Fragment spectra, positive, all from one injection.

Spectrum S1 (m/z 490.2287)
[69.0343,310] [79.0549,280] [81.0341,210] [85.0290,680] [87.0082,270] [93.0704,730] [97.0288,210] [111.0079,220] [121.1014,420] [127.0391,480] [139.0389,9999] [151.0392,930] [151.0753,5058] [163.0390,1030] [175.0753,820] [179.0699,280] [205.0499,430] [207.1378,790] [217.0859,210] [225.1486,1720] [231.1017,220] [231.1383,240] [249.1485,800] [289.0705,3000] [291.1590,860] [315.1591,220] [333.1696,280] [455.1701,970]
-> Tentative formulas, best first: C22H36NO11+ 0.78. If right, neutral C22H32O11, [M+NH4]+. If C22H36NO11+: fragment formulas: 291.1590 C17H23O4+, 249.1485 C15H21O3+, 225.1486 C13H21O3+, 207.1378 C13H19O2+, 205.0499 C11H9O4+, 175.0753 C11H11O2+, 163.0390 C9H7O3+, 151.0753 C9H11O2+, 151.0392 C8H7O3+, 139.0389 C7H7O3+, 127.0391 C6H7O3+, 121.1014 C9H13+, 93.0704 C7H9+, 85.0290 C4H5O2+. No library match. Energy setting: 27.5.

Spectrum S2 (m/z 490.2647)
[60.0452,240] [69.0342,620][C4H5O+] [79.0550,280] [81.0705,4340][C6H9+] [84.0450,4289][C4H6NO+] [85.0290,400][C4H5O2+] [87.0444,430][C4H7O2+] [95.0860,700][C7H11+] [96.0449,310] [97.0288,530][C5H5O2+] [98.0606,340] [115.0393,230] [123.0441,440][C7H7O2+] [126.0551,7148][C6H8NO2+] [133.0500,210] [137.0598,300] [137.1326,750][C10H17+] [138.0550,2680][C7H8NO2+] [144.0650,490][C6H10NO3+] [168.0657,990][C8H10NO3+] [186.0762,940][C8H12NO4+] [193.1227,420][C12H17O2+] [204.0867,9999][C8H14NO5+] [222.0981,200] [231.1382,210] [336.1285,1230][C13H22NO9+] [358.2223,390]
-> C23H40NO10+; most likely C23H39NO10 as [M+H]+. No structure assigned. Likely class: Organooxygen compounds. Estimated probability 0.85. Energy setting: 27.5.

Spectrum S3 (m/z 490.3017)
[55.0551,520][C4H7+] [67.0551,1040][C5H7+] [69.0706,590][C5H9+] [81.0704,950][C6H9+] [83.0862,510][C6H11+] [93.0705,480][C7H9+] [95.0860,620][C7H11+] [107.0859,410][C8H11+] [109.1018,410][C8H13+] [113.0236,970][C5H5O3+] [121.1013,370] [125.0600,350] [137.0603,370] [141.0183,5488][C6H5O4+] [151.0756,1470][C9H11O2+] [153.0553,380] [158.0216,320] [163.0757,540][C10H11O2+] [173.0446,9999][C7H9O5+] [187.0237,420][C7H7O6+] [201.0396,890][C8H9O6+] [301.2374,910][C17H33O4+] [317.2474,350] [363.2176,490][C21H31O5+] [387.3263,510] [395.2420,650][C22H35O6+ (C2H9NO3 lost)] [423.2375,7909][C23H35O7+ (CH9NO2 lost)] [441.2489,3601][C23H37O8+ (CH7NO lost)]
-> Ion formula probably C24H44NO9+. Estimated probability 0.51. Energy setting: 27.5.

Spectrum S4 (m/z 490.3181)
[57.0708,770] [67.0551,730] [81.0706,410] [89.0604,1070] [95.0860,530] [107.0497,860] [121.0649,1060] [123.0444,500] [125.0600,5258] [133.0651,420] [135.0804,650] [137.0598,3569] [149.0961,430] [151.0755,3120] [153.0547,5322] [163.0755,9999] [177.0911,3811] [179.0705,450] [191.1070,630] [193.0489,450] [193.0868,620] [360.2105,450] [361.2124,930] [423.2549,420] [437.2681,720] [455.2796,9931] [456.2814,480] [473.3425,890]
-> Low-mass fragments fit 153.0547 C8H9O3+, 151.0755 C9H11O2+, 137.0598 C8H9O2+, 135.0804 C9H11O+, 125.0600 C7H9O2+, 121.0649 C8H9O+, 107.0497 C7H7O+, 95.0860 C7H11+. No confident formula. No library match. Energy setting: 27.5.

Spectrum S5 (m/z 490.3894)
[55.0551,1210][C4H7+] [67.0550,390] [69.0707,780][C5H9+] [81.0706,440][C6H9+] [83.0498,460][C5H7O+] [83.0862,430][C6H11+] [91.0549,270] [93.0704,230] [95.0862,470][C7H11+] [97.1017,220] [121.1015,210] [123.0440,600][C7H7O2+] [125.0600,270] [137.0597,9999][C8H9O2+] [149.0599,570][C9H9O2+] [151.0757,350] [153.0547,650][C8H9O3+] [163.0752,1350][C10H11O2+] [177.0911,1899][C11H13O2+] [191.1069,500][C12H15O2+] [205.1224,420][C13H17O2+] [207.1377,260] [261.1853,270] [275.2000,310] [284.2081,300] [302.2202,290] [331.2631,3110][C22H35O2+] [401.3411,2380][C27H45O2+ (C3H7NO2 lost)]
-> Ion formula probably C30H52NO4+. Estimated probability 0.67. Energy setting: 27.5.

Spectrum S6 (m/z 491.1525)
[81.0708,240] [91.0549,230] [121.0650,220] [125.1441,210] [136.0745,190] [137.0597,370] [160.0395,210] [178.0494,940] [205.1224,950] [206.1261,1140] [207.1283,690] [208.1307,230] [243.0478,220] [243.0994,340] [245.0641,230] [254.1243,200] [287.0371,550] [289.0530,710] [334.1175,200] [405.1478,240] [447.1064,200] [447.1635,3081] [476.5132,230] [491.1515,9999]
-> Losses from the precursor: CO2 to 447.1635. Low-mass fragments fit 121.0650 C8H9O+. No confident formula. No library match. Energy setting: 27.5.

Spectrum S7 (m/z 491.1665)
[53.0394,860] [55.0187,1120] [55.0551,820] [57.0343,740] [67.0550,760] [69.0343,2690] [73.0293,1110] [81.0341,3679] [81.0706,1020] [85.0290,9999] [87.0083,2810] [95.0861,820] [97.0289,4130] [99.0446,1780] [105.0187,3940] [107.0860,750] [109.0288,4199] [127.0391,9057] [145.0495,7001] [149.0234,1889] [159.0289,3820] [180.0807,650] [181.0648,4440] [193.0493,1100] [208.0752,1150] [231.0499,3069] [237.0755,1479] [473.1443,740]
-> Low-mass fragments fit 159.0289 C6H7O5+, 145.0495 C6H9O4+, 127.0391 C6H7O3+, 109.0288 C6H5O2+, 107.0860 C8H11+, 105.0187 C3H5O4+, 99.0446 C5H7O2+, 97.0289 C5H5O2+, 95.0861 C7H11+, 87.0083 C3H3O3+. No confident formula. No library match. Energy setting: 27.5.

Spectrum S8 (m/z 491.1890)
[151.0750,270][C9H11O2+] [152.0791,150] [162.0291,270][C7H7NaO3+•] [169.0475,80][C6H10NaO4+] [181.0491,60][C9H9O4+] [207.1002,50][C10H16NaO3+] [208.1420,170] [351.1412,110][C16H24NaO7+] [491.1886,9999][C23H32NaO10+ precursor]
-> Ion formula probably C23H32NaO10+. Estimated probability 0.50. Energy setting: 27.5.

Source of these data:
Source given for the study: Ardisia japonica
MS platform: Q Exactive
Study: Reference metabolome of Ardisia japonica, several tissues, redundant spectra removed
